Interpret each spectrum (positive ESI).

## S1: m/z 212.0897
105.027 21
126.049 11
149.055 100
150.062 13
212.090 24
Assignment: Likely formula C10H10O4 ([M+NH4]+, ion C10H14NO4+). Some main peaks are unassigned, so the spectrum may be mixed. Observed at 27 s.

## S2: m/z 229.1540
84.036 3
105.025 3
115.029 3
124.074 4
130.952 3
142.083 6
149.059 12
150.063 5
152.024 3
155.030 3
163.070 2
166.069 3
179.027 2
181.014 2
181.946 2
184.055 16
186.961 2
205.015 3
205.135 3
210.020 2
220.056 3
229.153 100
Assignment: Ion formula probably C11H21N2O3+. This spectrum alone may not be enough to confirm it. Observed at 28 s.

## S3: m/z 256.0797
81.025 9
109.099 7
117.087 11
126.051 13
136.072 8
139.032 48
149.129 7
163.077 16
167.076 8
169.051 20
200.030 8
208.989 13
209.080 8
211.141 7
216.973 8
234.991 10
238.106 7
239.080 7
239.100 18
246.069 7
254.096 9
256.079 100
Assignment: Ion formula probably C11H14NO6+. A better scan would help confirm this. Observed at 29 s.

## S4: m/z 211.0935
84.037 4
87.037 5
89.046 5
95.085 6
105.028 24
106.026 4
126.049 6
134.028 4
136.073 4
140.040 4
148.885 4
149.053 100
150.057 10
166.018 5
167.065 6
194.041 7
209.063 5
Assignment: Ion formula probably C9H16NaO4+. A better scan would help confirm this. Some main peaks are unassigned, so the spectrum may be mixed. Observed at 30 s.

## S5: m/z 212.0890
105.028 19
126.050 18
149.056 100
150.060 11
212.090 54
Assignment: Likely formula C10H10O4 ([M+NH4]+, ion C10H14NO4+). Some main peaks are unassigned, so the spectrum may be mixed. Observed at 31 s.

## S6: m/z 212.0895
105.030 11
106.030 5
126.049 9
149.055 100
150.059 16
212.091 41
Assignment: Likely formula C10H10O4 ([M+NH4]+, ion C10H14NO4+). Some main peaks are unassigned, so the spectrum may be mixed. Observed at 33 s.

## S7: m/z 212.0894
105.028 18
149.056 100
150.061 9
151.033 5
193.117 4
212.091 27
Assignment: Likely formula C10H10O4 ([M+NH4]+, ion C10H14NO4+). Some main peaks are unassigned, so the spectrum may be mixed. Observed at 33 s.

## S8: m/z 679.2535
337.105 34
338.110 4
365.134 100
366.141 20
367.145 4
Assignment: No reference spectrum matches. No confident formula. Observed at 45 s.

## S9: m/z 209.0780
105.029 24 C5H6NaO+
127.069 6
149.056 100 C7H10NaO2+ (C2H4O2 lost)
178.028 8
184.970 6
185.077 10
193.116 5
199.064 6
209.076 41 precursor
Assignment: Ion formula probably C9H14NaO4+. A better scan would help confirm this. Observed at 62 s.

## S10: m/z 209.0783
105.027 39
133.095 5
134.934 6
139.108 4
142.975 7
144.080 7
147.065 5 C6H11O4+ (C3H3Na lost)
149.057 100 C7H10NaO2+ (C2H4O2 lost)
160.986 6
167.045 7
183.101 6
184.966 7
209.076 36 precursor
Assignment: Ion formula probably C9H14NaO4+. A better scan would help confirm this. Observed at 63 s.

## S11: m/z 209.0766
83.013 5 C4H3O2+
105.030 19 C5H6NaO+
122.054 5
127.081 6
149.056 100 C7H10NaO2+ (C2H4O2 lost)
151.108 5
165.111 6
188.926 5
193.120 6
207.058 6
209.077 27 precursor
Assignment: Ion formula probably C9H14NaO4+. A better scan would help confirm this. Observed at 70 s.

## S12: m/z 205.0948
96.083 4
116.963 6
118.060 6
144.077 21
146.053 25
147.039 4
153.030 6
158.011 5
159.087 9
162.074 6
162.976 6
165.055 6
173.070 5 C10H9N2O+ (CH4O lost)
186.079 13
188.070 100 C11H10NO2+ (NH3 lost)
189.067 10 C10H9N2O2+ (CH4 lost)
198.992 6
205.094 22 precursor
Assignment: [M+H]+ of C11H12N2O2, probably Tryptophan, NC(Cc1c[nH]c2ccccc12)C(=O)O. Likely class: Indoles and derivatives. Observed at 73 s.
Structure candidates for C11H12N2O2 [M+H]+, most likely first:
Tryptophan, NC(Cc1c[nH]c2ccccc12)C(=O)O, p=89%
none of these, p=11%

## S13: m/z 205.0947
118.056 10
132.075 12
143.052 5
144.035 4
144.075 4
145.004 6
146.057 9
159.070 6
159.097 6
163.021 8
170.056 4
170.112 6
186.119 4
188.068 100 C11H10NO2+ (NH3 lost)
189.074 6
191.053 4
205.098 30 precursor
Assignment: [M+H]+ of C11H12N2O2, probably Tryptophan, NC(Cc1c[nH]c2ccccc12)C(=O)O. Likely class: Indoles and derivatives. A better scan would help confirm this. Observed at 74 s.
Structure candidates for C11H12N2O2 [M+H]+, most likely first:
Tryptophan, NC(Cc1c[nH]c2ccccc12)C(=O)O, p=87%
none of these, p=13%

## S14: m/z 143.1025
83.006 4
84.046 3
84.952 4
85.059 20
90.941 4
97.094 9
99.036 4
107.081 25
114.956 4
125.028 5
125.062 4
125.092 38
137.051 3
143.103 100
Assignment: Ion formula probably C6H16NaO2+. Another ion of the same compound would help confirm this. Observed at 82 s.

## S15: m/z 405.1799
90.051 14
163.072 10 C5H11N2O4+
183.066 12 C9H11O4+
199.067 19
215.032 7 C12H7O4+
217.076 21 C15H9N2+
227.034 6 C13H7O4+
227.061 7
245.067 100
246.060 6
248.045 10
263.077 73
266.060 17
269.113 6
297.000 10
307.112 7 C23H15O+ (CH10N2O3 lost)
314.996 6
337.103 6
358.153 6
359.173 24 C23H23N2O2+ (CH2O2 lost)
360.049 6
385.137 7
Assignment: Ion formula probably C24H25N2O4+. A better scan would help confirm this. Observed at 87 s.

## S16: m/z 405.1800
181.048 9 C9H9O4+
183.075 7 C8H11N2O3+
199.061 8
217.065 12 C16H9O+
217.077 12 C15H9N2+
220.985 6
227.056 11
228.059 6
229.124 9
233.077 8
235.058 7
244.084 6
245.015 7
245.068 100 C16H9N2O+
246.074 12
263.077 58
263.111 6
264.081 10
313.045 13
359.178 26
361.150 7 C22H21N2O3+ (C2H4O lost)
405.183 15 precursor
Assignment: Ion formula probably C24H25N2O4+. A better scan would help confirm this. Observed at 90 s.

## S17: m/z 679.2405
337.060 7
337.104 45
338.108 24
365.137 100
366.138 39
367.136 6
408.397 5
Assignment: Ion formula probably C35H35N8O5S+. A better scan would help confirm this. Observed at 96 s.
Structure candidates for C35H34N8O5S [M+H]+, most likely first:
[C-]#[N+]C(=Cc1cc2c(s1)-c1ccc(N(C)CCOC(=O)NCc3ccc(COc4nc(N)nc5nc[nH]c45)cc3)cc1C2(C)C)C(=O)OC, p=9%
COC(=O)C(C#N)=Cc1cc2c(s1)-c1ccc(N(C)CCOC(=O)NCc3ccc(COc4nc(N)nc5nc[nH]c45)cc3)cc1C2(C)C, p=4%
none of these, p=87%

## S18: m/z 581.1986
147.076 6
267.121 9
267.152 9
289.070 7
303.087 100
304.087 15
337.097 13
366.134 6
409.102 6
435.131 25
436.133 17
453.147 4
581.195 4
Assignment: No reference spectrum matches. Ranked ion formulas (unconfirmed): C26H33N2O13+ (score 0.08, explains 100%). Observed at 119 s.

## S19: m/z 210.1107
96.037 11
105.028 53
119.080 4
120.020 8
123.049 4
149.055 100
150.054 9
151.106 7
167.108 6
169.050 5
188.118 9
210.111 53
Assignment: Ion formula probably C11H16NO3+. A better scan would help confirm this. Some main peaks are unassigned, so the spectrum may be mixed. Observed at 120 s.

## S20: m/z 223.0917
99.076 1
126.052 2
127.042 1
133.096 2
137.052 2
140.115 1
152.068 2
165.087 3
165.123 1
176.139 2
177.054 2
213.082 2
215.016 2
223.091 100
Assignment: Ion formula probably C10H16NaO4+. A better scan would help confirm this. Observed at 123 s.

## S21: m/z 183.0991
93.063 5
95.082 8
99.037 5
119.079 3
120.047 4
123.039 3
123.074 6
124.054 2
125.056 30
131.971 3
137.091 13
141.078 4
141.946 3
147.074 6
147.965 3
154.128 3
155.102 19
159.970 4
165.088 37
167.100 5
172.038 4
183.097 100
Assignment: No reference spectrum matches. No confident formula. Precursor loses H2O to 165.088. Observed at 123 s.

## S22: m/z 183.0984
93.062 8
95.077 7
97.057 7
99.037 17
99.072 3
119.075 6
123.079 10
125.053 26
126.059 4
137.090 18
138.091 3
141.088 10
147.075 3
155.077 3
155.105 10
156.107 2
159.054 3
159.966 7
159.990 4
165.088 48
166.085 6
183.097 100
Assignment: Ion formula probably C8H16NaO3+. Another ion of the same compound would help confirm this. Observed at 124 s.

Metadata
Organism: Homo sapiens
Mass spectrometer: maXis
Study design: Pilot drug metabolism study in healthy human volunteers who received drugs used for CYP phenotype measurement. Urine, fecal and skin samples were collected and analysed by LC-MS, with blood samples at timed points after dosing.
Clinical group: healthy
Material: skin
Study: DrugMetabolism
Tags: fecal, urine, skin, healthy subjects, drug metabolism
